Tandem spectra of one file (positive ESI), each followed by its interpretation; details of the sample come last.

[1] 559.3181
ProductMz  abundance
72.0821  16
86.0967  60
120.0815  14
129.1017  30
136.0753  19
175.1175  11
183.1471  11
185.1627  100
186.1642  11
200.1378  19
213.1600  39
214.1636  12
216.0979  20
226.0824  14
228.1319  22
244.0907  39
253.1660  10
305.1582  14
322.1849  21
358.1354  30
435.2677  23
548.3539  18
By mass alone: 86.0967 C5H12N+. Possible markers: 86.0967 (leucine or isoleucine immonium). Formula: undetermined. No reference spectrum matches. Retention 258 s.

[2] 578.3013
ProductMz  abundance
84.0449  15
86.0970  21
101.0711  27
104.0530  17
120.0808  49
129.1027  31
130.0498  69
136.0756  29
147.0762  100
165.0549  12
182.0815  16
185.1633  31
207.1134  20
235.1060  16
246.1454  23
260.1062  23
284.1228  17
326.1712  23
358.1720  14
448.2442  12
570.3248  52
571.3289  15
By mass alone: 147.0762 C5H11N2O3+, 136.0756 C8H10NO+, 130.0498 C5H8NO3+, 101.0711 C4H9N2O+, 86.0970 C5H12N+, 84.0449 C4H6NO+. Possible markers: 136.0756 (tyrosine immonium), 86.0970 (leucine or isoleucine immonium). Formula: undetermined. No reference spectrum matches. Retention 260 s.

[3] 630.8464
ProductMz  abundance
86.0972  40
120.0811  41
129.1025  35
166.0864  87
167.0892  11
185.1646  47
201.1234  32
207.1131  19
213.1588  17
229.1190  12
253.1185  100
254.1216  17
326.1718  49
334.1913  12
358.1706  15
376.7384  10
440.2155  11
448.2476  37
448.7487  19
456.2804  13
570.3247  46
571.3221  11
By mass alone: 86.0972 C5H12N+. Possible markers: 86.0972 (leucine or isoleucine immonium). Formula: undetermined. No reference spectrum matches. Retention 262 s.

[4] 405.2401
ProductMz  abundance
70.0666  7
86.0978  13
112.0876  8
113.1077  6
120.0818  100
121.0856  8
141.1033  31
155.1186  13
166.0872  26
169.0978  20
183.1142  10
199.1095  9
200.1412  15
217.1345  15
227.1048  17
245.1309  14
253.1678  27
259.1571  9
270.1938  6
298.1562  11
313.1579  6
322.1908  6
By mass alone: 169.0978 C8H13N2O2+, 166.0872 C9H12NO2+, 155.1186 C8H15N2O+, 113.1077 C6H13N2+. Formula: undetermined. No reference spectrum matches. Retention 270 s.

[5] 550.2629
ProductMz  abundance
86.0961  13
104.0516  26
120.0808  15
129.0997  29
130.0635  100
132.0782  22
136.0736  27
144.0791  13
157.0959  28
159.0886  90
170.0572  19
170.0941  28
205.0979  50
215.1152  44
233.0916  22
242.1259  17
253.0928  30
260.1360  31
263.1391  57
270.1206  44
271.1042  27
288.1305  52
By mass alone: 86.0961 C5H12N+. Formula: undetermined. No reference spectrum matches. Retention 257 s.

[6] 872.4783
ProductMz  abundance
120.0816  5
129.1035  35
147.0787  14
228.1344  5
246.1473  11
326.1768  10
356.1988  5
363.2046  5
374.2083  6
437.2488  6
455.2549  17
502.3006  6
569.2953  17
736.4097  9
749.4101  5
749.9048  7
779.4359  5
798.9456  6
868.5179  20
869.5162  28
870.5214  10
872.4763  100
Formula: undetermined. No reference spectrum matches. Retention 283 s.

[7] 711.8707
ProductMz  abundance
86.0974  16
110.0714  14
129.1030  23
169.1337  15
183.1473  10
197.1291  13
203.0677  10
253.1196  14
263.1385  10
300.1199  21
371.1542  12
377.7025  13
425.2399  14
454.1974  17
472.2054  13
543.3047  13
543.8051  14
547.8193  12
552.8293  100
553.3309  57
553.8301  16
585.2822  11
By mass alone: 169.1337 C9H17N2O+, 110.0714 C5H8N3+. Formula: undetermined. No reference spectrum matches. Retention 261 s.

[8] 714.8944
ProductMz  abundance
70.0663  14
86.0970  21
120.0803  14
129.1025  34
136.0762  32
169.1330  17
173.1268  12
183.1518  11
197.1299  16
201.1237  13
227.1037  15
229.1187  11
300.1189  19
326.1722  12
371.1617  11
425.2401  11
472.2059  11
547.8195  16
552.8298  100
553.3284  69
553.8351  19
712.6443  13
By mass alone: 136.0762 C8H10NO+, 86.0970 C5H12N+. Possible markers: 136.0762 (tyrosine immonium), 86.0970 (leucine or isoleucine immonium). Formula: undetermined. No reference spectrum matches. Retention 263 s.

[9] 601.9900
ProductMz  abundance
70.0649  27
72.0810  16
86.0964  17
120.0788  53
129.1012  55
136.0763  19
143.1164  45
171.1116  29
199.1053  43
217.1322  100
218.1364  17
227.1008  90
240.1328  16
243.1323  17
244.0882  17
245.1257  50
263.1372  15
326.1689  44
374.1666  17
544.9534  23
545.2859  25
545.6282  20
By mass alone: 136.0763 C8H10NO+, 86.0964 C5H12N+, 72.0810 C4H10N+, 70.0649 C4H8N+. Possible markers: 136.0763 (tyrosine immonium), 86.0964 (leucine or isoleucine immonium), 70.0649 (proline immonium). Formula: undetermined. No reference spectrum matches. Retention 254 s.

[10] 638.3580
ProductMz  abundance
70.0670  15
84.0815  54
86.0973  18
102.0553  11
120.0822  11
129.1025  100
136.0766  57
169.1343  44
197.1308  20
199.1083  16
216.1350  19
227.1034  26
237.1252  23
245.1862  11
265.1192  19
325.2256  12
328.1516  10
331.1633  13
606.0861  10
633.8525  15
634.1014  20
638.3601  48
By mass alone: 169.1343 C9H17N2O+, 102.0553 C4H8NO2+, 84.0815 C5H10N+. Possible markers: 84.0815 (lysine or pipecolate immonium). Formula: undetermined. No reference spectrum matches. Retention 265 s.

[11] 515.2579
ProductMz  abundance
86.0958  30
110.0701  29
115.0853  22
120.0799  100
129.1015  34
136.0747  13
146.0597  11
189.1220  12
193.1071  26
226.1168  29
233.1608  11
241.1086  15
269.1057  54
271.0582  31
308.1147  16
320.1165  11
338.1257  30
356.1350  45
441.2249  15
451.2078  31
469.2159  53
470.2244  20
Losses from the precursor: C2H6O to 469.2159. By mass alone: 86.0958 C5H12N+. Possible markers: 86.0958 (leucine or isoleucine immonium). Formula: undetermined. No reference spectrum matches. Retention 254 s.

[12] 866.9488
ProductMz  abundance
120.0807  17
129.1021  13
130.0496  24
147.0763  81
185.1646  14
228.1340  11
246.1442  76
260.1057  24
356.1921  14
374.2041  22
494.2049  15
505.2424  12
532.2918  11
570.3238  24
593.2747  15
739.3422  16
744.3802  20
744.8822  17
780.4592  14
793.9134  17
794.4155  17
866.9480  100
By mass alone: 147.0763 C5H11N2O3+, 130.0496 C5H8NO3+. Formula: undetermined. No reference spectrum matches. Retention 260 s.

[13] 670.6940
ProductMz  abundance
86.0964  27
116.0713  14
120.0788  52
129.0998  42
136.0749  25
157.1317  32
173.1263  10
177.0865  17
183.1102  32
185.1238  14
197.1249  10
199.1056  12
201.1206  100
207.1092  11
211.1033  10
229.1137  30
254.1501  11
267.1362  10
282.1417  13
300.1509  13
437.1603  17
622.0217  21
By mass alone: 116.0713 C5H10NO2+, 86.0964 C5H12N+. Possible markers: 86.0964 (leucine or isoleucine immonium). Formula: undetermined. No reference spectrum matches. Retention 256 s.

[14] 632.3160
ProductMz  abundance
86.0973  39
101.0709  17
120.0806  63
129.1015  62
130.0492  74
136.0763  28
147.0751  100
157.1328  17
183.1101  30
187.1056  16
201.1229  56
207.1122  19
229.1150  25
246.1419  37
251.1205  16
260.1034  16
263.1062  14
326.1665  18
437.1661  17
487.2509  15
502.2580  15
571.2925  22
By mass alone: 136.0763 C8H10NO+, 101.0709 C4H9N2O+. Possible markers: 136.0763 (tyrosine immonium). Formula: undetermined. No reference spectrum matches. Retention 259 s.

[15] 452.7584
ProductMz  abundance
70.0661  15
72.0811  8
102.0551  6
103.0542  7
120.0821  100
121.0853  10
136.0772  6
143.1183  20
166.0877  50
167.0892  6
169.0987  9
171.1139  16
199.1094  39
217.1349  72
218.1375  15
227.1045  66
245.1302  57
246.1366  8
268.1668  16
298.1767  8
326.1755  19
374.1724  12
By mass alone: 143.1183 C7H15N2O+, 103.0542 C8H7+, 102.0551 C4H8NO2+, 72.0811 C4H10N+. Formula: undetermined. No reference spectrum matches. Retention 277 s.

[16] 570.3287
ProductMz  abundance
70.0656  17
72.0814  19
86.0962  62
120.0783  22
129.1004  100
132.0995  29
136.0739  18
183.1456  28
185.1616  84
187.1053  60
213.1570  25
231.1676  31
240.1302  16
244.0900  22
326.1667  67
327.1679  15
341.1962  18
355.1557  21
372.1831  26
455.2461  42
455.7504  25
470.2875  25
Ion formula probably C29H48NO10+. The call may need more than this one scan. Retention 255 s.

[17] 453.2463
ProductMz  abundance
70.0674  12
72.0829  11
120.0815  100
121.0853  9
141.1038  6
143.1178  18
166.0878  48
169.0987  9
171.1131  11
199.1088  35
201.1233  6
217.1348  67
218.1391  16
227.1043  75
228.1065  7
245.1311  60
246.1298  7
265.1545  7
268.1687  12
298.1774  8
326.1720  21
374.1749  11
By mass alone: 171.1131 C8H15N2O2+, 143.1178 C7H15N2O+. Formula: undetermined. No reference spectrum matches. Retention 278 s.

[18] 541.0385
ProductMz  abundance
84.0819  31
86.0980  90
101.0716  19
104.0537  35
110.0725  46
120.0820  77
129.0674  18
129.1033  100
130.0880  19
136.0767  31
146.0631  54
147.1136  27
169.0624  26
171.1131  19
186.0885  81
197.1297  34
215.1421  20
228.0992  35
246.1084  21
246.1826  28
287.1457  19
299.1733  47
By mass alone: 171.1131 C8H15N2O2+, 101.0716 C4H9N2O+. Formula: undetermined. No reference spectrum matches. Retention 268 s.

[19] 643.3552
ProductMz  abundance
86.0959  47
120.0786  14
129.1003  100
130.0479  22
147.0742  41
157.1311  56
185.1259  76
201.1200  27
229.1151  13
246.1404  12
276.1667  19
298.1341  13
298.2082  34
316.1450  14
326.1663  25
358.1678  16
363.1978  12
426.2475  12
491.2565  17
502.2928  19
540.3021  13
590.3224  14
By mass alone: 86.0959 C5H12N+. Possible markers: 86.0959 (leucine or isoleucine immonium). Formula: undetermined. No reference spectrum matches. Retention 256 s.

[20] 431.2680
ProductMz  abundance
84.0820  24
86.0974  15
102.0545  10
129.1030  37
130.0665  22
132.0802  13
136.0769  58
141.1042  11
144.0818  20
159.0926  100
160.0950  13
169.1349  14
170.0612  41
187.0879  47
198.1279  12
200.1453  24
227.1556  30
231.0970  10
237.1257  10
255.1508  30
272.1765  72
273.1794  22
By mass alone: 102.0545 C4H8NO2+. Formula: undetermined. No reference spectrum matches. Retention 267 s.

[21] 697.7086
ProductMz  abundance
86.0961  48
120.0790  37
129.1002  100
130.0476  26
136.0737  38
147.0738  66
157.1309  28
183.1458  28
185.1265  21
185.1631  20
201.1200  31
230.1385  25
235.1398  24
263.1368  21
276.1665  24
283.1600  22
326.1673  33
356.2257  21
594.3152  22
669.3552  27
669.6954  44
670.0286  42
By mass alone: 86.0961 C5H12N+. Possible markers: 86.0961 (leucine or isoleucine immonium). Formula: undetermined. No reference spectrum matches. Retention 255 s.

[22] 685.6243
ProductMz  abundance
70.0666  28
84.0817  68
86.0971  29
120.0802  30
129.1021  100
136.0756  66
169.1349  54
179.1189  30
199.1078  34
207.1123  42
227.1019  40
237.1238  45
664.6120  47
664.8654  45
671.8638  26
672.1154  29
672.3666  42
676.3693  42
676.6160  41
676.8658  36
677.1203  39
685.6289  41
By mass alone: 136.0756 C8H10NO+, 86.0971 C5H12N+. Possible markers: 136.0756 (tyrosine immonium), 86.0971 (leucine or isoleucine immonium). Formula: undetermined. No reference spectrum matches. Retention 264 s.

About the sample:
Source given for the study: food metagenome
Acquired on: maXis
Preparation in this study: Standard ethanol extraction; C18 reversed-phase UHPLC; Bruker maXis Impact Q-TOF, positive polarity LC-MS/MS.
Extract: ethanol
Method: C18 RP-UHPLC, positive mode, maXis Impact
Material: plant
Title: GFOP - Food - Plate12 fruit vegetable
Accession: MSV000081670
